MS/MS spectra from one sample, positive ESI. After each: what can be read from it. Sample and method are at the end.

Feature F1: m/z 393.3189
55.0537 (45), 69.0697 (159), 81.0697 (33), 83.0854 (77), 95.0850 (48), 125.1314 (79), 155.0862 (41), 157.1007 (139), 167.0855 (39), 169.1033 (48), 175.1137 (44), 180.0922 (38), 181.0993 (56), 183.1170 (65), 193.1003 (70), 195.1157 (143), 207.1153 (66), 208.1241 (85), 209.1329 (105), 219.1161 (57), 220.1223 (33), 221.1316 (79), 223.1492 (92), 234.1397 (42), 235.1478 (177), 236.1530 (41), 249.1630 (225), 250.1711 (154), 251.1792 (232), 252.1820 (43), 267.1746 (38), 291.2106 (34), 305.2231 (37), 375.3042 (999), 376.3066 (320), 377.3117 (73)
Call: Ion C28H41O+, likely [M+H]+ of C28H40O; structure open. tR 636 s.
Fragment ions: m/z 55.0537 C4H7+; m/z 69.0697 C5H9+; m/z 83.0854 C6H11+; m/z 95.0850 C7H11+; m/z 125.1314 C9H17+; m/z 155.0862 C12H11+; m/z 157.1007 C12H13+; m/z 183.1170 C14H15+; m/z 193.1003 C15H13+; m/z 195.1157 C15H15+; m/z 207.1153 C16H15+; m/z 209.1329 C16H17+; m/z 221.1316 C17H17+; m/z 223.1492 C17H19+; m/z 235.1478 C18H19+; m/z 249.1630 C19H21+; m/z 250.1711 C19H22+•; m/z 251.1792 C19H23+; m/z 375.3042 C28H39+ loss of H2O

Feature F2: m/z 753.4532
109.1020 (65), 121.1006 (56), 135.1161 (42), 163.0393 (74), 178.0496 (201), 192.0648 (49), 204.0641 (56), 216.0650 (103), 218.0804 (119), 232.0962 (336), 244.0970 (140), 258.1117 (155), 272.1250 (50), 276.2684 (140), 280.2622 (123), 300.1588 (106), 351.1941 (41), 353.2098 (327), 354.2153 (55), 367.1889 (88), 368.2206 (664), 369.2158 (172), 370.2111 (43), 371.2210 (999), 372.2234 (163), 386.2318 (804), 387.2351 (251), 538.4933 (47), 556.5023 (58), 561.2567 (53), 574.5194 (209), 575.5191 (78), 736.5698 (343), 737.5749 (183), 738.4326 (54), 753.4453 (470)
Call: Fragments with one fitting formula: 121.1006 C9H13+, 109.1020 C8H13+. tR 633 s.

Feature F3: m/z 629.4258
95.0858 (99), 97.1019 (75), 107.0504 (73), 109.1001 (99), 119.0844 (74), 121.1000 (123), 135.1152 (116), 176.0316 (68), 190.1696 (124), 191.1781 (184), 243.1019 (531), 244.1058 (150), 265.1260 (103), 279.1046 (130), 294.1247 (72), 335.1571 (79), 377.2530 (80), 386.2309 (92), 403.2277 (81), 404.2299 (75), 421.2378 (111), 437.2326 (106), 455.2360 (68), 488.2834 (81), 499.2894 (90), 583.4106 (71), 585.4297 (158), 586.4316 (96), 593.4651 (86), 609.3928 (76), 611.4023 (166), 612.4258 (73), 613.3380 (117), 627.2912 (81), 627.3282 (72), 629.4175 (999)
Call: Neutral losses: CO2 to 585.4297, CH2O2 to 583.4106. Fragments with one fitting formula: 97.1019 C7H13+, 95.0858 C7H11+. tR 628 s.

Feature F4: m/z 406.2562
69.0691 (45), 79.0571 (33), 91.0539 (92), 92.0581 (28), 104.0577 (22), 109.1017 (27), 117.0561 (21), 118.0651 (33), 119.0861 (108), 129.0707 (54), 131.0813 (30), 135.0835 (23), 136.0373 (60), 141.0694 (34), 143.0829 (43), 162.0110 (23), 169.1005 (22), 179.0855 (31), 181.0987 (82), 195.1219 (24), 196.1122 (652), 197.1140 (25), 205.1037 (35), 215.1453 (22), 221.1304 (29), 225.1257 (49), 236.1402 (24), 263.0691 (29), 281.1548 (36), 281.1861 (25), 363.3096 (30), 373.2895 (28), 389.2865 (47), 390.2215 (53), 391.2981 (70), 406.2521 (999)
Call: Ion C30H32N+, likely [M+H]+ of C30H31N; structure open. tR 630 s.
Fragment ions: m/z 69.0691 C5H9+; m/z 91.0539 C7H7+; m/z 109.1017 C8H13+; m/z 118.0651 C8H8N+; m/z 119.0861 C9H11+; m/z 129.0707 C10H9+; m/z 141.0694 C11H9+; m/z 179.0855 C14H11+; m/z 196.1122 C14H14N+; m/z 390.2215 C29H28N+ loss of CH4; m/z 406.2521 precursor
Possible structures for C30H31N [M+H]+ (probability): 0.31 diAMS, CC(C)(c1ccccc1)c1ccc(Nc2ccc(C(C)(C)c3ccccc3)cc2)cc1; 0.69 something else

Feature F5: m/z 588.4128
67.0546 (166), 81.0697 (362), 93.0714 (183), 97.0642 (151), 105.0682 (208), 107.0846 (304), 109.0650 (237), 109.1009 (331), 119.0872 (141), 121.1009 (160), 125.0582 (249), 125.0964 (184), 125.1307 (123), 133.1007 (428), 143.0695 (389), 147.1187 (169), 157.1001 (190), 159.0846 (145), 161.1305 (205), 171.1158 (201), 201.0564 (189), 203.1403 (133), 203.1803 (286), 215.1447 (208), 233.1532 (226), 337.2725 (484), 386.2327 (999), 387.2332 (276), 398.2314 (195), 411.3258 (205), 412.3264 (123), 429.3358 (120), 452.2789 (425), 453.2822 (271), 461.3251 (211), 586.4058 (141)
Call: Fragments with one fitting formula: 133.1007 C10H13+, 125.0964 C8H13O+, 121.1009 C9H13+, 109.1009 C8H13+, 109.0650 C7H9O+, 107.0846 C8H11+, 81.0697 C6H9+, 67.0546 C5H7+. tR 652 s.

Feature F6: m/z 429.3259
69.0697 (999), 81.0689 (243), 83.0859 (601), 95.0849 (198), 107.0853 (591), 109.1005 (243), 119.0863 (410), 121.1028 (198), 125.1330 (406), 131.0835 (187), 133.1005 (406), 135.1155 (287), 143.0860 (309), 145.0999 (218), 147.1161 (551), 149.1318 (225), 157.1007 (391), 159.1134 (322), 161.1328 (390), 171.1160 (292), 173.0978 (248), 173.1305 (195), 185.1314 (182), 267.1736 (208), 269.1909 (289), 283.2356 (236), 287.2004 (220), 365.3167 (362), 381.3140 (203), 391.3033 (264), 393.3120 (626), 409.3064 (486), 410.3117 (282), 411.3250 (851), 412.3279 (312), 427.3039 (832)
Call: Fragments with one fitting formula: 171.1160 C13H15+, 161.1328 C12H17+, 157.1007 C12H13+, 149.1318 C11H17+, 147.1161 C11H15+, 143.0860 C11H11+, 133.1005 C10H13+, 125.1330 C9H17+, 119.0863 C9H11+, 109.1005 C8H13+, 107.0853 C8H11+, 95.0849 C7H11+, 83.0859 C6H11+, 69.0697 C5H9+. tR 642 s.

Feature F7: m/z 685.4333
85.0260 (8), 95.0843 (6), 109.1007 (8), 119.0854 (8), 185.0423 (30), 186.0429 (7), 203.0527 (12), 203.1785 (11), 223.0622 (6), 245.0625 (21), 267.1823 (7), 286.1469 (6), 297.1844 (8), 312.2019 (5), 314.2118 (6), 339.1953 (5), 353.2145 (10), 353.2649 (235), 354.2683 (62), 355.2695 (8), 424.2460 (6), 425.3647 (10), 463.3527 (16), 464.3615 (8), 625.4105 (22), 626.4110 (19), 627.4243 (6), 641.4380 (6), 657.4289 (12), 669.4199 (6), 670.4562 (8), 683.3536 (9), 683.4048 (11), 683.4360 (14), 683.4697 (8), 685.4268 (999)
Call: Best ion formula, uncertain: C38H62NaO9+. A better scan would help confirm this. tR 648 s.
Fragment ions: m/z 185.0423 C6H10NaO5+; m/z 203.0527 C6H12NaO6+; m/z 203.1785 C15H23+; m/z 245.0625 C8H14NaO7+; m/z 353.2145 C16H33O8+; m/z 353.2649 C19H38NaO4+; m/z 463.3527 C30H48NaO2+; m/z 657.4289 C37H62NaO8+ loss of CO; m/z 685.4268 precursor

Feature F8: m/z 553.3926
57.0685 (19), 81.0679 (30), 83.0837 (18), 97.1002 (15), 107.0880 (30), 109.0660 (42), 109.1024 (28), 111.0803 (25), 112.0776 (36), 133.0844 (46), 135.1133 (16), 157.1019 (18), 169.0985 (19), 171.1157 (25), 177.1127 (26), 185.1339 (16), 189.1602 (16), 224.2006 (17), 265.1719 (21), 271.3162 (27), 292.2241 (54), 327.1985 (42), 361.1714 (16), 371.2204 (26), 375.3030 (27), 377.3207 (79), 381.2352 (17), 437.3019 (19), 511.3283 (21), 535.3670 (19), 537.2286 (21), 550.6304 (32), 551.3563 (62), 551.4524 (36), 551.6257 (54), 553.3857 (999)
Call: Fragments with one fitting formula: 157.1019 C12H13+, 97.1002 C7H13+. tR 651 s.

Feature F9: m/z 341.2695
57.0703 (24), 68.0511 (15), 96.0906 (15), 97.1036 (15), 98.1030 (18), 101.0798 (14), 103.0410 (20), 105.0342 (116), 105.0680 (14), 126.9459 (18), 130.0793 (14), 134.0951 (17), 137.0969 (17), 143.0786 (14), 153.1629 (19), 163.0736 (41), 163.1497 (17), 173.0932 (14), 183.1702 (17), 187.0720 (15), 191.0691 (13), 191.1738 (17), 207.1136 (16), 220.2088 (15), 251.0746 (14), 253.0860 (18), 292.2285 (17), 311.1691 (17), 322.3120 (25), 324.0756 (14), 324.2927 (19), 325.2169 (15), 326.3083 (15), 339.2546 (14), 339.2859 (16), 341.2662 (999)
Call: Best ion formula, uncertain: C18H38NaO4+. This ion alone may not settle the call. tR 627 s.

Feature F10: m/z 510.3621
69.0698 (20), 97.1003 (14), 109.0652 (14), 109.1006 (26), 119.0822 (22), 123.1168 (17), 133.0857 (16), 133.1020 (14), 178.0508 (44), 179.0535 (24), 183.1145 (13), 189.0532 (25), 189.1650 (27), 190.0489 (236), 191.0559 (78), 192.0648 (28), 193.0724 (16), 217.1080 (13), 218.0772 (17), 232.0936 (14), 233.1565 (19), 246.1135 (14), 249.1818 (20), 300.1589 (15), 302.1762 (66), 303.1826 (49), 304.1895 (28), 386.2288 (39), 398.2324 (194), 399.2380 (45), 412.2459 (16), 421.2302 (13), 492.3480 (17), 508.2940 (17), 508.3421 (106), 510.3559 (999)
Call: Fragments with one fitting formula: 123.1168 C9H15+, 109.1006 C8H13+, 109.0652 C7H9O+, 97.1003 C7H13+, 69.0698 C5H9+. tR 648 s.

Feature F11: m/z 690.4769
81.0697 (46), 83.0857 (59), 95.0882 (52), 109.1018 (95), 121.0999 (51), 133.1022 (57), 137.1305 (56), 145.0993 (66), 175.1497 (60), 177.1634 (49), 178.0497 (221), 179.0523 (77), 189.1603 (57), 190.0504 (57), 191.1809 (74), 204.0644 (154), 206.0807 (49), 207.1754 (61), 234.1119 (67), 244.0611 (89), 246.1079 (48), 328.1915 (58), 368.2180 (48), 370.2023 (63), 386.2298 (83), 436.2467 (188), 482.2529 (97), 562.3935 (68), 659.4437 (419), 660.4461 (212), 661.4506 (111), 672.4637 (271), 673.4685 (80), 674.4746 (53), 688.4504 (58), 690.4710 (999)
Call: Fragments with one fitting formula: 109.1018 C8H13+, 83.0857 C6H11+, 81.0697 C6H9+. tR 630 s.

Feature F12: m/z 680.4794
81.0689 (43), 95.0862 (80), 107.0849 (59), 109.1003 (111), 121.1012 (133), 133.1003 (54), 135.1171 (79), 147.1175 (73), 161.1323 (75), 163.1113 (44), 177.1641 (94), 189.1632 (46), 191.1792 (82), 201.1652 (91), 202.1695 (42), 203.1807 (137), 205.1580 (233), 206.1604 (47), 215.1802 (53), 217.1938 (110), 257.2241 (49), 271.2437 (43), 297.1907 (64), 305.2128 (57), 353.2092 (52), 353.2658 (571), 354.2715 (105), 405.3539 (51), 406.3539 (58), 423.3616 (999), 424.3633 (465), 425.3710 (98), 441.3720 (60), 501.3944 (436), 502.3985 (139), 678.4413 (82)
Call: Best ion formula, uncertain: C38H66NO9+. tR 643 s.
Fragment ions: m/z 81.0689 C6H9+; m/z 95.0862 C7H11+; m/z 107.0849 C8H11+; m/z 109.1003 C8H13+; m/z 121.1012 C9H13+; m/z 133.1003 C10H13+; m/z 135.1171 C10H15+; m/z 147.1175 C11H15+; m/z 161.1323 C12H17+; m/z 163.1113 C11H15O+; m/z 177.1641 C13H21+; m/z 189.1632 C14H21+; m/z 191.1792 C14H23+; m/z 205.1580 C14H21O+; m/z 215.1802 C16H23+; m/z 217.1938 C16H25+; m/z 257.2241 C19H29+; m/z 297.1907 C13H29O7+; m/z 353.2092 C23H29O3+; m/z 353.2658 C21H37O4+; m/z 405.3539 C23H49O5+; m/z 406.3539 C22H48NO5+; m/z 423.3616 C30H47O+; m/z 441.3720 C30H49O2+; m/z 501.3944 C32H53O4+
Possible structures for C38H62O9 [M+NH4]+ (probability): 0.14 C=C(C)C1CCC2(COC(=O)OC)CCC3(C)C(CCC4C5(C)CCC(OC6OC(CO)C(O)C(O)C6O)C(C)(C)C5CCC43C)C12; 0.08 CC(=O)OC1CCC2(C)C(CCC3(C)C2CCC2C4C(C(C)C)CCC4(C(=O)OC4OC(CO)C(O)C(O)C4O)CCC23C)C1(C)C; 0.05 C=C(C)C1CCC2(CO)CCC3(C)C(CCC4C5(C)CCC(OC6OC(CO)C(O)C(O)C6O)C(C)(C(=O)OCC)C5CCC43C)C12; 0.73 something else

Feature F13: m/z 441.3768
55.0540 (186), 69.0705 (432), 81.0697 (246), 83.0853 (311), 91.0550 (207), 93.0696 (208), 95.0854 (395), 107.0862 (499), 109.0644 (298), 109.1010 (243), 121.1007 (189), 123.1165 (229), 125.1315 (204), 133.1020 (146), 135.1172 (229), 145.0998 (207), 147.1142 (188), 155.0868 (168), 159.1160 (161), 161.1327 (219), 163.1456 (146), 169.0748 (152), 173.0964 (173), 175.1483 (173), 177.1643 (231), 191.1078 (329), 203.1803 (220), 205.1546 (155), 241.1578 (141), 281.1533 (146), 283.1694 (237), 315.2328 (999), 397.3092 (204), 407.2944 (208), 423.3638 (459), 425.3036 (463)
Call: Ion C30H49O2+, likely [M+H]+ of C30H48O2; structure open. tR 644 s.
Fragment ions: m/z 55.0540 C4H7+; m/z 69.0705 C5H9+; m/z 81.0697 C6H9+; m/z 83.0853 C6H11+; m/z 91.0550 C7H7+; m/z 93.0696 C7H9+; m/z 95.0854 C7H11+; m/z 107.0862 C8H11+; m/z 109.0644 C7H9O+; m/z 109.1010 C8H13+; m/z 121.1007 C9H13+; m/z 123.1165 C9H15+; m/z 125.1315 C9H17+; m/z 133.1020 C10H13+; m/z 135.1172 C10H15+; m/z 145.0998 C11H13+; m/z 159.1160 C12H15+; m/z 161.1327 C12H17+; m/z 173.0964 C12H13O+; m/z 175.1483 C13H19+; m/z 177.1643 C13H21+; m/z 203.1803 C15H23+; m/z 241.1578 C17H21O+; m/z 315.2328 C21H31O2+; m/z 397.3092 C27H41O2+ loss of C3H8; m/z 423.3638 C30H47O+ loss of H2O
Possible structures for C30H48O2 [M+H]+ (probability): 0.06 CC(C)C(C)C1(C)CC1C(C)C1CCC2C3C(C=O)=C4CC(O)CCC4(C)C3CCC12C; 0.05 5alpha-Ergosta-7,22-dien-3beta-ol acetate, CC(=O)OC1CCC2(C)C(CC=C3C2CCC2(C)C3CCC2C(C)C=CC(C)C(C)C)C1; 0.89 something else

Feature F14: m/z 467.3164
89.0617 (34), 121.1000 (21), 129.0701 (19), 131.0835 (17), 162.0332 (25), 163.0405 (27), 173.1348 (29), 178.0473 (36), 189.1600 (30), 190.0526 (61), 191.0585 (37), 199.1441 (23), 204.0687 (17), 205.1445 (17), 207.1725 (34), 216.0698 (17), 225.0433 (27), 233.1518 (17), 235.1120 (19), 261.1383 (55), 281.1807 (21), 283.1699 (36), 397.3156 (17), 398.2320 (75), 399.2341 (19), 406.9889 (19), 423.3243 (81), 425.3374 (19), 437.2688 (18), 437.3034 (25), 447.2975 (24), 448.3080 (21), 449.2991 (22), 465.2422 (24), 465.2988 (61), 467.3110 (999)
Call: Best ion formula, uncertain: C28H44NaO4+. This ion alone may not settle the call. tR 625 s.

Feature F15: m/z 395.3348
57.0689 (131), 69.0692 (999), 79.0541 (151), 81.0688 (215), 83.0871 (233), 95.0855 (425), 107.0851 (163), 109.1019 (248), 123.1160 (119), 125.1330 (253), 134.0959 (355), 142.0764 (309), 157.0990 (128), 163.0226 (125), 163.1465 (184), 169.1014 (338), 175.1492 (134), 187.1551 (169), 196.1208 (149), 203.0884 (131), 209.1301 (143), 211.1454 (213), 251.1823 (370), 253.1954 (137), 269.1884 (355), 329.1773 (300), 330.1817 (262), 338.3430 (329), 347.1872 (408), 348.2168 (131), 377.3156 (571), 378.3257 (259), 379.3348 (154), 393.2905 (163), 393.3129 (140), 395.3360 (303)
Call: Best ion formula, uncertain: C28H43O+. tR 656 s.

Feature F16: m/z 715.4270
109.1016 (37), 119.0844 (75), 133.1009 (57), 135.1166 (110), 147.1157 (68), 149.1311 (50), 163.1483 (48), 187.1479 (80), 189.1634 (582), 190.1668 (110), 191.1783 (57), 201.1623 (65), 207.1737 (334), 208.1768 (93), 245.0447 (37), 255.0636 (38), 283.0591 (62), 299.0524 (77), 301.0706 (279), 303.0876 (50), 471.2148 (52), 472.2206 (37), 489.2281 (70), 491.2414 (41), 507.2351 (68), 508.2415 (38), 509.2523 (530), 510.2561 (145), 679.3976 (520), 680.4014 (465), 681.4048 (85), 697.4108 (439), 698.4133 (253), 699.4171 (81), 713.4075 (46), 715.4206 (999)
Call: Best ion formula, uncertain: C44H59O8+. tR 654 s.
Fragment ions: m/z 109.1016 C8H13+; m/z 119.0844 C9H11+; m/z 133.1009 C10H13+; m/z 135.1166 C10H15+; m/z 147.1157 C11H15+; m/z 149.1311 C11H17+; m/z 163.1483 C12H19+; m/z 187.1479 C14H19+; m/z 189.1634 C14H21+; m/z 191.1783 C14H23+; m/z 201.1623 C15H21+; m/z 207.1737 C14H23O+; m/z 245.0447 C13H9O5+; m/z 255.0636 C15H11O4+; m/z 283.0591 C16H11O5+; m/z 299.0524 C16H11O6+; m/z 301.0706 C16H13O6+; m/z 303.0876 C16H15O6+; m/z 471.2148 C30H31O5+; m/z 489.2281 C30H33O6+; m/z 491.2414 C30H35O6+; m/z 507.2351 C30H35O7+; m/z 509.2523 C30H37O7+; m/z 679.3976 C44H55O6+ loss of 2 H2O; m/z 680.4014 C44H56O6+•; m/z 697.4108 C44H57O7+ loss of H2O; m/z 698.4133 C44H58O7+•; m/z 715.4206 precursor

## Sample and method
Source: Stachybotrys
Instrument: Xevo G2 Q-Tof
Sample metadata: treatment: alanine
Study: Stachybotrys at
Keywords: spirolactans
Repository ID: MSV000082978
